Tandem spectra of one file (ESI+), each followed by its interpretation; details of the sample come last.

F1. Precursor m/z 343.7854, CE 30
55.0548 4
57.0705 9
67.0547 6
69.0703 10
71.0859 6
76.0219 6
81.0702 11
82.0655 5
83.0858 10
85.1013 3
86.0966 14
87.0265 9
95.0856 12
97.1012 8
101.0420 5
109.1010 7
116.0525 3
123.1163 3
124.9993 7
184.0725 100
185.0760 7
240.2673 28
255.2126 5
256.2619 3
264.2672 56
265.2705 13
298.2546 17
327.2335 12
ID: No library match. Formula: undetermined. By mass alone: 109.1010 C8H13+, 97.1012 C7H13+, 95.0856 C7H11+, 86.0966 C5H12N+, 83.0858 C6H11+, 81.0702 C6H9+, 71.0859 C5H11+, 69.0703 C5H9+, 67.0547 C5H7+. The spectrum may be mixed. RT = 741 s

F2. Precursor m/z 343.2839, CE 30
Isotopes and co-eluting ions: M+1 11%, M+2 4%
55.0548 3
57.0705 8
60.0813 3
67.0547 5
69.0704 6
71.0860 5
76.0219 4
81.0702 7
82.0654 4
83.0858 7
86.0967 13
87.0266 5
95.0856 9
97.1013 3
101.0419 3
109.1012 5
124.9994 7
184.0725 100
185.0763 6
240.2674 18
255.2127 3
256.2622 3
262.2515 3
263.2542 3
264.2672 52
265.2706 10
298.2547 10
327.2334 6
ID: Likely multiply charged ion. This ion alone may not settle the call. Confidence 0.90. RT = 741 s

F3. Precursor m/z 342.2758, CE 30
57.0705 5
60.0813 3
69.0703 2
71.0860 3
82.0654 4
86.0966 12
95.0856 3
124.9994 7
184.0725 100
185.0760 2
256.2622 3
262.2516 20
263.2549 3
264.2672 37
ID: Likely multiply charged ion. This ion alone may not settle the call. Confidence 0.90. RT = 739 s

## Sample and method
Organism: Homo sapiens
Material: colorectal cancer cells
Treatment: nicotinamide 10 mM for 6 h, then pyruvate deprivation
Time: 72 h pyruvate deprivation
Strain: RKO
Method: positive mode, HSS T3 reversed phase
Genotype: SIRT3 knockdown (shSIRT3)
Project: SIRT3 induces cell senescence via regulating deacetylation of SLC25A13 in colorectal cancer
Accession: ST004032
